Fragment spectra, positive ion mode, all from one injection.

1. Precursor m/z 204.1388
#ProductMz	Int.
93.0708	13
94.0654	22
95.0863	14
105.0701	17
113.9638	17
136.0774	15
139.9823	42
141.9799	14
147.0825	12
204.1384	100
Best ion formula, uncertain: C13H18NO+. This ion alone may not settle the call. Retention 3.5 min.

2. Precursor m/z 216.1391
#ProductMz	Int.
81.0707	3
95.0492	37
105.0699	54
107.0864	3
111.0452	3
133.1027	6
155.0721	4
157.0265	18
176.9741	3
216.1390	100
Best ion formula, uncertain: C14H18NO+. Estimated probability 0.69. Retention 3.5 min.
Peak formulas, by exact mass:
81.0707 C6H9+
95.0492 C6H7O+
105.0699 C8H9+
107.0864 C8H11+
216.1390 C14H18NO+ precursor

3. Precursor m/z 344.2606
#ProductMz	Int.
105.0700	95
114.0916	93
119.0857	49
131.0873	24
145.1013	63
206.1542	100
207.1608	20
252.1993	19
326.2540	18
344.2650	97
Tentative formulas, best first: C22H34NO2+ (score 0.24, explains 61%). Small ions: 145.1013 C11H13+, 119.0857 C9H11+, 114.0916 C6H12NO+, 105.0700 C8H9+. Retention 3.4 min.

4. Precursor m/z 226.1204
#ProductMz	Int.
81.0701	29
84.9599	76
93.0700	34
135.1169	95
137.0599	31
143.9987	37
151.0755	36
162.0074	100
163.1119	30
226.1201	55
Small ions: 135.1169 C10H15+, 93.0700 C7H9+, 81.0701 C6H9+. Retention 3.4 min.

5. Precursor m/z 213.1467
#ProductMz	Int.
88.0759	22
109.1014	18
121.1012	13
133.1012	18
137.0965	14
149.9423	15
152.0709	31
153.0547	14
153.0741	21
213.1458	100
Small ions: 137.0965 C9H13O+. Retention 3.4 min.

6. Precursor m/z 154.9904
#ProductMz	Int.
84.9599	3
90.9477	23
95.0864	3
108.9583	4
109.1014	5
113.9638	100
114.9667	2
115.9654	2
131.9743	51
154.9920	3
Likely inorganic or metal-containing ion. Estimated probability 0.80. Retention 3.4 min.

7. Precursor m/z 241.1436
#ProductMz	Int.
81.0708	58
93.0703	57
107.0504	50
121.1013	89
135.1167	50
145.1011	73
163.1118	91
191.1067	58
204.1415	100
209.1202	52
Likely formula C13H20O4 ([M+H]+, ion C13H21O4+). Estimated probability 0.82. Retention 3.5 min.
Structure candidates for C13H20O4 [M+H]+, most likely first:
methyl 7-(3-hydroxy-5-oxocyclopenten-1-yl)heptanoate, COC(=O)CCCCCCC1=CC(O)CC1=O: 0.18
methyl 7-(3-oxo-6-oxabicyclo[3.1.0]hexan-2-yl)heptanoate, COC(=O)CCCCCCC1C(=O)CC2OC21: 0.03
other: 0.79
Peak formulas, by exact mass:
81.0708 C6H9+
93.0703 C7H9+
135.1167 C10H15+
145.1011 C11H13+ (C2H8O4 lost)
163.1118 C11H15O+ (C2H6O3 lost)
191.1067 C12H15O2+ (CH6O2 lost)

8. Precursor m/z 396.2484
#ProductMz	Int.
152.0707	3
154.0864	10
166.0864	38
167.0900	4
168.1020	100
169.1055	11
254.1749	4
Tentative formulas, best first: C20H34N3O5+ (score 0.08, explains 80%). Retention 3.5 min.

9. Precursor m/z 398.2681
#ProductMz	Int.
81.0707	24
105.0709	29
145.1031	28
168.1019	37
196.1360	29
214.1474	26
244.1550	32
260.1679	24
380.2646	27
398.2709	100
Best ion formula, uncertain: C25H36NO3+. This scan alone may not settle the call. Retention 3.5 min.

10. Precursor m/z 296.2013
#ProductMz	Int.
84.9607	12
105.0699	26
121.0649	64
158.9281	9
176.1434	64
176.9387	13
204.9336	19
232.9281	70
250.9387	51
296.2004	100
Best ion formula, uncertain: C20H26NO+. Retention 3.5 min.

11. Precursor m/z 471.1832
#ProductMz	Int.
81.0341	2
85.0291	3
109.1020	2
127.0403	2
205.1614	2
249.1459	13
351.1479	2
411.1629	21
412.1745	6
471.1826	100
Best ion formula, uncertain: C20H32NaO11+. This scan alone may not settle the call. Estimated probability 0.69. Retention 3.4 min.
Peak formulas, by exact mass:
81.0341 C5H5O+
85.0291 C4H5O2+
109.1020 C8H13+
249.1459 C13H22NaO3+
411.1629 C18H28NaO9+ (C2H4O2 lost)
412.1745 C20H28O9+•
471.1826 C20H32NaO11+ precursor

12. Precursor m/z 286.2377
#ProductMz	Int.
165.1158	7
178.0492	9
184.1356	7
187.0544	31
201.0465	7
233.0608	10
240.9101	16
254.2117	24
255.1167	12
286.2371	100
Best ion formula, uncertain: C16H32NO3+. Possibly formed in the source. Retention 3.4 min.

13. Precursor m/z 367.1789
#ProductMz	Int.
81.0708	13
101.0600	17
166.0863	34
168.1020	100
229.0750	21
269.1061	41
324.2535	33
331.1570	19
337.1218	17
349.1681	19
Mass differences fit H2O to 349.1681, 2 H2O to 331.1570. Small ions: 101.0600 C5H9O2+, 81.0708 C6H9+. Retention 3.6 min.

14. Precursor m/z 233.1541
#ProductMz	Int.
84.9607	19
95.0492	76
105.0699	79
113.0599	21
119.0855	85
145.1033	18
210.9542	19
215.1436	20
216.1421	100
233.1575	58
Mass differences fit H2O to 215.1436. Small ions: 119.0855 C9H11+, 113.0599 C6H9O2+, 105.0699 C8H9+. Retention 3.4 min.

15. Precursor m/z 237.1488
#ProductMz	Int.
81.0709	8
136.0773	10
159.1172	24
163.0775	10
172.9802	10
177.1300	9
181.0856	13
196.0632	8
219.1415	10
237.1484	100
Likely formula C14H20O3 ([M+H]+, ion C14H21O3+). Retention 3.5 min.

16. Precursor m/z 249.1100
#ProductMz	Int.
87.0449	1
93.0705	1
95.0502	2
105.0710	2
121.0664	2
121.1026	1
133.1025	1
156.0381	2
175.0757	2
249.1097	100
Best ion formula, uncertain: C12H18NaO4+. Retention 3.4 min.

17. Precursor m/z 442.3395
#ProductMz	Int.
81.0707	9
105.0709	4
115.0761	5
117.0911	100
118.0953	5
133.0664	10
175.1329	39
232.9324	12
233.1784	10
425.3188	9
[M+NH4]+ of C21H44O8, probably PPG (7), CC(O)COC(C)COC(C)COC(C)COC(C)COC(C)COC(C)CO. Class: Organooxygen compounds. Estimated probability 0.73. Retention 3.5 min.
Structure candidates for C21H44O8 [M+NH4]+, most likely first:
PPG (7), CC(O)COC(C)COC(C)COC(C)COC(C)COC(C)COC(C)CO: 0.73
CC(O)COCC(C)OCC(C)OCC(C)OCC(C)OCC(C)OCC(C)O: 0.04
other: 0.23
Peak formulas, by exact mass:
81.0707 C6H9+
105.0709 C8H9+
115.0761 C6H11O2+
117.0911 C6H13O2+
175.1329 C9H19O3+

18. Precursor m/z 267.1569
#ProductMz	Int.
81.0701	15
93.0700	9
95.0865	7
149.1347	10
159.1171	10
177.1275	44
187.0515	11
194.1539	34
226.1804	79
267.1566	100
Best ion formula, uncertain: C13H24NaO4+. Retention 3.4 min.

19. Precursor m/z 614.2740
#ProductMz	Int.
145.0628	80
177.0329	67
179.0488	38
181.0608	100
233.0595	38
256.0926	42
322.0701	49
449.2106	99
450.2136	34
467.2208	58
Best ion formula, uncertain: C28H44N3O10S+. This scan alone may not settle the call. Estimated probability 0.75. Retention 3.6 min.
Peak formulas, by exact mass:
145.0628 C8H7N3+•
181.0608 C8H9N2O3+
256.0926 C10H14N3O5+
449.2106 C23H33N2O5S+
467.2208 C23H35N2O6S+

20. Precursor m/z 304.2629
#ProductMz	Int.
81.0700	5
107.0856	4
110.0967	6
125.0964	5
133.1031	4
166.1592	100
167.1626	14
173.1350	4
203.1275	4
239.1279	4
Best ion formula, uncertain: C20H34NO+. This scan alone may not settle the call. Estimated probability 0.51. Retention 3.5 min.
Peak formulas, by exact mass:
81.0700 C6H9+
110.0967 C7H12N+
125.0964 C8H13O+
166.1592 C11H20N+

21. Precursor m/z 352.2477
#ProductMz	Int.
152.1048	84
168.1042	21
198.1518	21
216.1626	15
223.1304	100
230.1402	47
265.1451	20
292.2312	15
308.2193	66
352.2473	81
Ion formula C20H34NO4+; adduct and structure open. This scan alone may not settle the call. Much of the strong signal is not assigned to this ion. Retention 3.5 min.

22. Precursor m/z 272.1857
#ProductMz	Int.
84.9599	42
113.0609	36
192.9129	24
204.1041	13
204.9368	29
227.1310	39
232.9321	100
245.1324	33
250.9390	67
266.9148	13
Best ion formula, uncertain: C14H26NO4+. Much of the strong signal is not assigned to this ion. Retention 3.4 min.

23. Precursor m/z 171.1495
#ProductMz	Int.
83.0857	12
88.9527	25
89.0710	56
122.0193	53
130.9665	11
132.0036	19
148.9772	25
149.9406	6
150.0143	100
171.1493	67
Best ion formula, uncertain: C9H19N2O+. The call may need more than this one scan. Much of the strong signal is not assigned to this ion. Retention 3.4 min.

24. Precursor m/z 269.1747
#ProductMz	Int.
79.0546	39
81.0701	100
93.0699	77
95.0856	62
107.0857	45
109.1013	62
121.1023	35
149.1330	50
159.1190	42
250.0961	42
Tentative formulas, best first: C15H25O4+ (score 0.49, explains 56%). Small ions: 149.1330 C11H17+, 109.1013 C8H13+, 107.0857 C8H11+, 95.0856 C7H11+, 93.0699 C7H9+, 81.0701 C6H9+, 79.0546 C6H7+. Retention 3.5 min.

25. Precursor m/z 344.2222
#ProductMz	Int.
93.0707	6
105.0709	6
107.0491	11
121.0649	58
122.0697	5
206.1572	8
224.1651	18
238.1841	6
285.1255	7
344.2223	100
Best ion formula, uncertain: C21H30NO3+. This scan alone may not settle the call. Estimated probability 0.88. Retention 3.4 min.
Peak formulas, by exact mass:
93.0707 C7H9+
105.0709 C8H9+
107.0491 C7H7O+
121.0649 C8H9O+
224.1651 C13H22NO2+
344.2223 C21H30NO3+ precursor

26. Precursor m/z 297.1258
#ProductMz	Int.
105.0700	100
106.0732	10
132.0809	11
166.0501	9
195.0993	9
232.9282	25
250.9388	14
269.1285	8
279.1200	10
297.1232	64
Likely formula C17H16N2O3 ([M+H]+, ion C17H17N2O3+). Estimated probability 0.72. Retention 3.4 min.
Peak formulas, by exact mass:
105.0700 C8H9+
132.0809 C9H10N+
166.0501 C8H8NO3+
269.1285 C16H17N2O2+ (CO lost)
297.1232 C17H17N2O3+ precursor

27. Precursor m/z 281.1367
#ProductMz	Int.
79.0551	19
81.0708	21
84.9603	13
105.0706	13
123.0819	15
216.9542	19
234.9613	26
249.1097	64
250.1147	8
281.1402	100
Mass differences fit CH4O to 249.1097. Small ions: 105.0706 C8H9+, 81.0708 C6H9+, 79.0551 C6H7+. Retention 3.5 min.

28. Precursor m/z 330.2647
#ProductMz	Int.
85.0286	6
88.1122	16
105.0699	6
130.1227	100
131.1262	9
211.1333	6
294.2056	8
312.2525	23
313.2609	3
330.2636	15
Best ion formula, uncertain: C18H36NO4+. Estimated probability 0.60. Retention 3.5 min.
Peak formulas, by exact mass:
85.0286 C4H5O2+
88.1122 C5H14N+
105.0699 C8H9+
130.1227 C7H16NO+
312.2525 C18H34NO3+ (H2O lost)
330.2636 C18H36NO4+ precursor

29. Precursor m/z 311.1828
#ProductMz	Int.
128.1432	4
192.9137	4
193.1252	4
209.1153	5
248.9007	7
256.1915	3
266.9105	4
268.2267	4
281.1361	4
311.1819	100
Small ions: 128.1432 C8H18N+. Retention 3.5 min.

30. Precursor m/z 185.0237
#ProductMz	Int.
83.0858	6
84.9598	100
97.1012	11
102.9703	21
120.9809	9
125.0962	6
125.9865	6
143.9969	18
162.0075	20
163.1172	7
Reads as calcium adduct ion (CaC5H9N2O3+). Estimated probability 0.93. Retention 3.5 min.

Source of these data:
Species: Zea mays
Mass spectrometer: Q-Exactive
Preparation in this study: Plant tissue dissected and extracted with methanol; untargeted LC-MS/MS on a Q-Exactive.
Extract: methanol
Material: corn plant tissue
Treatment: untreated control
Project: Corn-Bacillus Interaction V
Accession: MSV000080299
